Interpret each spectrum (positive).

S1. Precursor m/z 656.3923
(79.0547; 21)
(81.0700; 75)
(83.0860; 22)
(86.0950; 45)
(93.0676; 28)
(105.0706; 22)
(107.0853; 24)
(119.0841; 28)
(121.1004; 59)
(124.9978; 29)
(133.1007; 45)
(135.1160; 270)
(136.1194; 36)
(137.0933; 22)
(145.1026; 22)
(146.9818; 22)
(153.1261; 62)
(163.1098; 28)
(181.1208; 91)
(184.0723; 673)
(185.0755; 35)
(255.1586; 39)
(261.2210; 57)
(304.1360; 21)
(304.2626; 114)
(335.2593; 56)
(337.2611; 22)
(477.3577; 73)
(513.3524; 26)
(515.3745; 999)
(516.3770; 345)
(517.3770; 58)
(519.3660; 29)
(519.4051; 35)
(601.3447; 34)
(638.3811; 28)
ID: Tentative composition C34H59NO9P+. (p = 0.78). Observed at 457 s.
Peaks:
  m/z 81.0700 C6H9+
  m/z 121.1004 C9H13+
  m/z 133.1007 C10H13+
  m/z 135.1160 C10H15+
  m/z 153.1261 C10H17O+
  m/z 181.1208 C11H17O2+
  m/z 261.2210 C18H29O+
  m/z 304.2626 C20H34NO+
  m/z 477.3577 C29H49O5+

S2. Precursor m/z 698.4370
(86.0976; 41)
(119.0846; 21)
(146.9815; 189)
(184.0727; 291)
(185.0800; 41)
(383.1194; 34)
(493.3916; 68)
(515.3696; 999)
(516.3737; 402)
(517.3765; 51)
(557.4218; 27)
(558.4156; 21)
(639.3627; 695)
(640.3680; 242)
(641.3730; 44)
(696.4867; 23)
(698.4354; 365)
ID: Tentative composition C35H66NNaO9P+. Observed at 499 s.
Peaks:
  m/z 146.9815 C2H5NaO4P+
  m/z 185.0800 C9H13O4+
  m/z 639.3627 C32H57NaO9P+
  m/z 698.4354 precursor

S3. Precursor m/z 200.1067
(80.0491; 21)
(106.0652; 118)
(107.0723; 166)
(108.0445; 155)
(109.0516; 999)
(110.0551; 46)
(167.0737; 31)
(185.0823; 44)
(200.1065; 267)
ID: Tentatively 3-(4-methylanilino)phenol, Cc1ccc(Nc2cccc(O)c2)cc1 or a related isomer (C13H13NO, [M+H]+). (p = 0.50). Observed at 343 s.
Peaks:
  m/z 106.0652 C7H8N+
  m/z 107.0723 C7H9N+•
  m/z 108.0445 C6H6NO+
  m/z 109.0516 C6H7NO+•
  m/z 200.1065 precursor

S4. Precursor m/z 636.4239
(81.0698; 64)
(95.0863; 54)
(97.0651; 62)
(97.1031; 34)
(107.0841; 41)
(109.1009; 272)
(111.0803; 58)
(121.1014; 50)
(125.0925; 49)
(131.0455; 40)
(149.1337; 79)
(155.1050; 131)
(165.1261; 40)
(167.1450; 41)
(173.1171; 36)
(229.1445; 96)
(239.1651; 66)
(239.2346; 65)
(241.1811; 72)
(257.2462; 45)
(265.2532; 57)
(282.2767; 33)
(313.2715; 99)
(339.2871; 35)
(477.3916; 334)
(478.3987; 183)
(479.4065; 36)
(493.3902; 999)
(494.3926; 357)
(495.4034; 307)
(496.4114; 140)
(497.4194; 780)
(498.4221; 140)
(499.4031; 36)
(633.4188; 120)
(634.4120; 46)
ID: Neutral losses: C2H8NO4P to 495.4034. Low-mass fragments fit 121.1014 C9H13+, 111.0803 C7H11O+, 109.1009 C8H13+, 97.0651 C6H9O+, 81.0698 C6H9+. Formula: undetermined. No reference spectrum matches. Observed at 486 s.

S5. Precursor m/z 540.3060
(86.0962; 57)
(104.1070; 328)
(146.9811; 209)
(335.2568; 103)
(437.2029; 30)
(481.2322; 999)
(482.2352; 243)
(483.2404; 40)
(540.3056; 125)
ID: C26H48NNaO7P+; most likely C26H48NO7P as [M+Na]+. No structure assigned. Class: Glycerophospholipids. (p = 0.98). Observed at 394 s.
Peaks:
  m/z 86.0962 C5H12N+
  m/z 104.1070 C5H14NO+
  m/z 146.9811 C2H5NaO4P+
  m/z 335.2568 C21H35O3+
  m/z 481.2322 C23H39NaO7P+
  m/z 540.3056 precursor

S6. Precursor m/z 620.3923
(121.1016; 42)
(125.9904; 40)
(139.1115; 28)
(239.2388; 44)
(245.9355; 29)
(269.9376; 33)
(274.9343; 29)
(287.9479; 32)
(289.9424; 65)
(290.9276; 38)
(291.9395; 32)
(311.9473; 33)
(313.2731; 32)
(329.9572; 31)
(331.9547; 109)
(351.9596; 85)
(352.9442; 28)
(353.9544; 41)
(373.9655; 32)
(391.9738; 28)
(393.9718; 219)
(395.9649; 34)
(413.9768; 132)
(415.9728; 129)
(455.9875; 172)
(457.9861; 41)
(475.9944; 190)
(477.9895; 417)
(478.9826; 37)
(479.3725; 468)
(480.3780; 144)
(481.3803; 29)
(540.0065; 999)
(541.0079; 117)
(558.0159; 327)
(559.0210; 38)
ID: Tentative composition C31H59NO9P+. This scan alone may not settle the call. Some main peaks are unassigned, so the spectrum may be mixed. Observed at 483 s.

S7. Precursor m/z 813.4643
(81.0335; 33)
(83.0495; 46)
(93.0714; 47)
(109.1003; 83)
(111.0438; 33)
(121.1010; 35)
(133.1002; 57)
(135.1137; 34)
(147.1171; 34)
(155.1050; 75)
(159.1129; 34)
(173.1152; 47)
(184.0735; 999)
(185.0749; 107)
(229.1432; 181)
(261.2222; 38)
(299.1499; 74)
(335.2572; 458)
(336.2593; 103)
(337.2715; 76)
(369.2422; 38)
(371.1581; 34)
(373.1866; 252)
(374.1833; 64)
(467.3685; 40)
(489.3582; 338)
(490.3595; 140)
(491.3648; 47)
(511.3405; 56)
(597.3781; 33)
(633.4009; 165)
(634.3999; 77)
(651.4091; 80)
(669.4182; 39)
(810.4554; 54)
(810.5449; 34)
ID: Neutral losses: C6H12O6 to 633.4009, C12H20O10 to 489.3582. Low-mass fragments fit 133.1002 C10H13+, 109.1003 C8H13+. Formula: undetermined. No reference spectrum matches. Observed at 443 s.

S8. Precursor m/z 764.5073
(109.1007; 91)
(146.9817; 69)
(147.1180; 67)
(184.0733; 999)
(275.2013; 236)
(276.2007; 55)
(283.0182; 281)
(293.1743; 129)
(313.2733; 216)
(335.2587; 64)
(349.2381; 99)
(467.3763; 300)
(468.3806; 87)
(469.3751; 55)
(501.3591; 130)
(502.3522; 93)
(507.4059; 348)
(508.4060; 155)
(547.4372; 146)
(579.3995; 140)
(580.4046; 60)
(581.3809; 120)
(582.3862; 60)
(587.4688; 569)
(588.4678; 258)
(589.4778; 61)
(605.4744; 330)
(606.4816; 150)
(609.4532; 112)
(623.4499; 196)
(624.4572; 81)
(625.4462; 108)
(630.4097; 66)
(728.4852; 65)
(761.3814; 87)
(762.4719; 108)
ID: Low-mass fragments fit 109.1007 C8H13+. Formula: undetermined. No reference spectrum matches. Observed at 474 s.

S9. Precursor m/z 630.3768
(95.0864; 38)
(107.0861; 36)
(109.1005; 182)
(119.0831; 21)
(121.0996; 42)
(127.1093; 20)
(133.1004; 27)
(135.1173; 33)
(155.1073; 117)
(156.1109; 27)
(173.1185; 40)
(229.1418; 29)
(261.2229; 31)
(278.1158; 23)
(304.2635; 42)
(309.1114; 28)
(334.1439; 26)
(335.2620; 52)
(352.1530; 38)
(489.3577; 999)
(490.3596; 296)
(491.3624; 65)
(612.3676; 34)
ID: Neutral losses: C2H8NO4P to 489.3577. Low-mass fragments fit 109.1005 C8H13+. Formula: undetermined. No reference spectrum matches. Observed at 442 s.

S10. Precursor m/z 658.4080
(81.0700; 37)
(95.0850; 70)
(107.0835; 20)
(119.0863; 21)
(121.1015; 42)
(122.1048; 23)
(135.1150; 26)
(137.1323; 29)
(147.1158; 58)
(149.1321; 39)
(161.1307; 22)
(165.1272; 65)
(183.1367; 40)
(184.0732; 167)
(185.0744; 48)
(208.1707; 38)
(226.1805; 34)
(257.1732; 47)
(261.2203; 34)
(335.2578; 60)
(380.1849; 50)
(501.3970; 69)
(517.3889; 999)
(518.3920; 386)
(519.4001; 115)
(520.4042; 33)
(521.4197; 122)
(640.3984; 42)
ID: Tentative composition C34H61NO9P+. Class: Glycerophospholipids. (p = 0.89). Observed at 469 s.
Peaks:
  m/z 95.0850 C7H11+
  m/z 121.1015 C9H13+
  m/z 147.1158 C11H15+
  m/z 165.1272 C11H17O+
  m/z 183.1367 C11H19O2+
  m/z 257.1732 C14H25O4+
  m/z 335.2578 C21H35O3+
  m/z 517.3889 C32H53O5+
  m/z 521.4197 C32H57O5+
  m/z 640.3984 C34H59NO8P+

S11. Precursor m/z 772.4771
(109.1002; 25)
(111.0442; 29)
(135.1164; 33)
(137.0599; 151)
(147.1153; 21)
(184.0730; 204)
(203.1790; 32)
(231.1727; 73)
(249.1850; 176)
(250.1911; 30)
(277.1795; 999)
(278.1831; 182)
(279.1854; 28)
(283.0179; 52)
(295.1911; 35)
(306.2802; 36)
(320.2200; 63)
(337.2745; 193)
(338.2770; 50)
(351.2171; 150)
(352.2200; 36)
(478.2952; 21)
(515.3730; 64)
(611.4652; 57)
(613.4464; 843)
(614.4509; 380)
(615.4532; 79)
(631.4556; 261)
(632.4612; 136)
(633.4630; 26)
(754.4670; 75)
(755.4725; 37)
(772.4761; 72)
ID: Neutral losses: C2H8NO4P to 631.4556. Low-mass fragments fit 137.0599 C8H9O2+. Formula: undetermined. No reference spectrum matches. Observed at 487 s.

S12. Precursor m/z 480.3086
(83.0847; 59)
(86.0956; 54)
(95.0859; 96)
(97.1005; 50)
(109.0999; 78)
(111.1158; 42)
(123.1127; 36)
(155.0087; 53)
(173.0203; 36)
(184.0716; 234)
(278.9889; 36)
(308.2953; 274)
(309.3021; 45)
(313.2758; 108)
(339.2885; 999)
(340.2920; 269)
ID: The ion is C23H47NO7P+. This scan alone may not settle the call. (p = 0.93). Observed at 431 s.
Peaks:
  m/z 83.0847 C6H11+
  m/z 86.0956 C5H12N+
  m/z 95.0859 C7H11+
  m/z 97.1005 C7H13+
  m/z 111.1158 C8H15+
  m/z 308.2953 C20H38NO+
  m/z 313.2758 C22H35N+•
  m/z 339.2885 C21H39O3+

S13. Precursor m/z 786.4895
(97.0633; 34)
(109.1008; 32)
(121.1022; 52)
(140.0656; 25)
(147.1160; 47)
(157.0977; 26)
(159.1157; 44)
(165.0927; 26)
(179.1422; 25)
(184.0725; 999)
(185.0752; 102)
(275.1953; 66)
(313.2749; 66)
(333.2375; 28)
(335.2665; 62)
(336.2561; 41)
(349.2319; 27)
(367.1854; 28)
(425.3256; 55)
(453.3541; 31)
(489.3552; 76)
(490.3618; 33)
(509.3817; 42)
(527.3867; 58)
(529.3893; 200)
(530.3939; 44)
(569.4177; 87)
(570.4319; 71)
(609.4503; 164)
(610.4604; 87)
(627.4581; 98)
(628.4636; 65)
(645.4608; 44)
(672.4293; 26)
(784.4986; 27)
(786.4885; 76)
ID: A weak lead: PS 35:4;O, C41H72NO11P, [M+H]+. (p = 0.58). Observed at 439 s.
Peaks:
  m/z 147.1160 C11H15+
  m/z 159.1157 C12H15+
  m/z 425.3256 C25H45O5+
  m/z 489.3552 C30H49O5+
  m/z 509.3817 C30H53O6+
  m/z 529.3893 C33H53O5+
  m/z 610.4604 C35H65NO5P+
  m/z 645.4608 C39H66O5P+
  m/z 786.4885 precursor

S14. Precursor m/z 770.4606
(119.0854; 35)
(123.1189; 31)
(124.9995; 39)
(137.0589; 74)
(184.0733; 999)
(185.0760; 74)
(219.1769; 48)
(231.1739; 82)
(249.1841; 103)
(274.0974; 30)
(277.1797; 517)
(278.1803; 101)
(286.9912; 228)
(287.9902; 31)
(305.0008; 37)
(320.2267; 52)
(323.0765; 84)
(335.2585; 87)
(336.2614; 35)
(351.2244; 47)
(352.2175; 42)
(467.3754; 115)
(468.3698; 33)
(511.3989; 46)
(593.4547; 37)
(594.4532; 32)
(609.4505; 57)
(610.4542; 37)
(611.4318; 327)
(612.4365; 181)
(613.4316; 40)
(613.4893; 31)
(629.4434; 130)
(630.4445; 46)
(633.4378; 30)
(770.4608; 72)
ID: Tentative composition C40H69NO11P+. (p = 0.67). Observed at 471 s.
Peaks:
  m/z 137.0589 C8H9O2+
  m/z 231.1739 C16H23O+
  m/z 249.1841 C16H25O2+
  m/z 277.1797 C17H25O3+
  m/z 323.0765 C15H15O8+
  m/z 335.2585 C21H35O3+
  m/z 467.3754 C31H49NO2+•
  m/z 511.3989 C30H55O6+
  m/z 609.4505 C39H61O5+
  m/z 611.4318 C38H59O6+
  m/z 612.4365 C34H63NO6P+
  m/z 770.4608 precursor

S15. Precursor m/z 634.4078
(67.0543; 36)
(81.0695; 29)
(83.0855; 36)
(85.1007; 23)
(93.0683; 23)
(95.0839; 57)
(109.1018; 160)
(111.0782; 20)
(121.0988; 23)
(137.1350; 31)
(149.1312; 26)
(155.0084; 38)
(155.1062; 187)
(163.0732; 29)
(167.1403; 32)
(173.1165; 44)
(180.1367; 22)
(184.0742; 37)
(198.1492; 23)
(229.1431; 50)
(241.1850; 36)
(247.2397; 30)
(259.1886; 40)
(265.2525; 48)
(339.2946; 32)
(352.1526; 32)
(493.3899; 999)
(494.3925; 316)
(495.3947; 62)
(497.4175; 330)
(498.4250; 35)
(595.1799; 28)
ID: Tentative composition C32H61NO9P+. Observed at 490 s.
Peaks:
  m/z 109.1018 C8H13+
  m/z 155.1062 C9H15O2+
  m/z 173.1165 C9H17O3+
  m/z 229.1431 C12H21O4+
  m/z 265.2525 C18H33O+
  m/z 497.4175 C30H57O5+

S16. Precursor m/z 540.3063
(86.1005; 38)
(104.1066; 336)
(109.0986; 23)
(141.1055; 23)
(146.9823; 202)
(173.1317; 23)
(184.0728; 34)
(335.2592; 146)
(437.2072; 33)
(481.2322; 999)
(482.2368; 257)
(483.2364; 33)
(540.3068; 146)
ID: C26H48NNaO7P+; most likely C26H48NO7P as [M+Na]+. No structure assigned. Class: Glycerophospholipids. (p = 0.97). Observed at 395 s.
Peaks:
  m/z 104.1066 C5H14NO+
  m/z 146.9823 C2H5NaO4P+
  m/z 335.2592 C24H33N+•
  m/z 481.2322 C23H39NaO7P+
  m/z 540.3068 precursor

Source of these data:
Source given for the study: food metagenome
MS platform: maXis
Preparation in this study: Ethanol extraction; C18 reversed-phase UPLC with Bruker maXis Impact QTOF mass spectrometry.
Method: C18 RP-UPLC, Bruker maXis Impact QTOF
Material: food
Extract: ethanol
Data set: ONR - Human Diet - QTOF
Accession: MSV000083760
